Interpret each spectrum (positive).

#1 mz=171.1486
MINOR [below 10%]: 83.0857 [C6H11+ loss of C3H8N2O] 126.0912 [C7H12NO+ loss of C2H7N] 114.0914 [C6H12NO+ loss of C3H7N] 142.0851 154.0857 106.9208 | MODERATE [10-40%]: 72.0450 [C3H6NO+ loss of C6H13N] | MAJOR [above 40% of base peak]: 171.1486 [precursor] 125.1072 [C7H13N2+ loss of C2H6O] 89.0713 [C3H9N2O+ loss of C6H10]
Assignment: Ion C9H19N2O+, likely [M+H]+ of C9H18N2O; structure open. Estimated probability 0.79. The spectrum may be mixed. tR 1222 s. CE 35.

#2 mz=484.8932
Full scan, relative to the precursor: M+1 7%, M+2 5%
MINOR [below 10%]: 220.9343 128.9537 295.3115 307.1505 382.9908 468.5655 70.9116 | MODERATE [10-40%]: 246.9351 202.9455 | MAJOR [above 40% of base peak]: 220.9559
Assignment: Reads as inorganic or metal-containing ion. Estimated probability 0.80. tR 1233 s. CE 35.

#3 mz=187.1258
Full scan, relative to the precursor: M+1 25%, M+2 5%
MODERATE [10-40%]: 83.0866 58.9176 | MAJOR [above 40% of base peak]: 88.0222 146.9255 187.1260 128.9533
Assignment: Best ion formula, uncertain: C9H19N2S+. This scan alone may not settle the call. tR 1257 s. CE 35.

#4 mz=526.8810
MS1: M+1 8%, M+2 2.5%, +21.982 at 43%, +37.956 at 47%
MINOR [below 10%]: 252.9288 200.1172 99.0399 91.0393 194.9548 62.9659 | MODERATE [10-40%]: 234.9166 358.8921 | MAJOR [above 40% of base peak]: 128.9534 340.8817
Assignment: Reads as inorganic or metal-containing ion. Estimated probability 0.80. tR 1219 s. CE 35.

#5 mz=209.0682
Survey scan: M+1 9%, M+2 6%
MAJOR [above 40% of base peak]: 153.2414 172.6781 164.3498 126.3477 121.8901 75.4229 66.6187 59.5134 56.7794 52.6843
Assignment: The ion is C8H14KN2O2+. This ion alone may not settle the call. Much of the strong signal is not assigned to this ion. tR 1318 s. CE 35.

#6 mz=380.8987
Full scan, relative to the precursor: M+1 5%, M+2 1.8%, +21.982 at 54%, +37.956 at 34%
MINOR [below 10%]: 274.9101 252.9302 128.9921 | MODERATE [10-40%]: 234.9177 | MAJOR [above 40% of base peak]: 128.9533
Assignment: Reads as inorganic or metal-containing ion. Estimated probability 0.80. tR 1229 s. CE 35.

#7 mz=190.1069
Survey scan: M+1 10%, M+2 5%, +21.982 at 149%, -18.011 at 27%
MINOR [below 10%]: 105.9004 156.9613 141.0146 125.8442 | MODERATE [10-40%]: 98.0610 [C5H8NO+ loss of C3H8O3] 190.1081 [precursor] 127.0767 | MAJOR [above 40% of base peak]: 116.0708 [C5H10NO2+ loss of C3H6O2] 149.0230
Assignment: The ion is C8H16NO4+. Class: Carboxylic acids and derivatives. This scan alone may not settle the call. Estimated probability 0.98. tR 1409 s. CE 35.

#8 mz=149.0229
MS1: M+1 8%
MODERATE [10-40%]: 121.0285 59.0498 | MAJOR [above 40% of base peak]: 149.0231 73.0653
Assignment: Best ion formula, uncertain: C8H5O3+. tR 1610 s. CE 35.

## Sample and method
Organism: Mus musculus
Instrument: Thermo Q Exactive Orbitrap
Sample: material: maternal serum; genotype: wild type dam; time: embryonic day 15; treatment: 13C-glucose infusion of dam for 3 hours; health: normal pregnancy (euglycemic); chromatography: HILIC; SeQuant ZIC-HILIC (150 x 2.1mm,5um)
Dataset: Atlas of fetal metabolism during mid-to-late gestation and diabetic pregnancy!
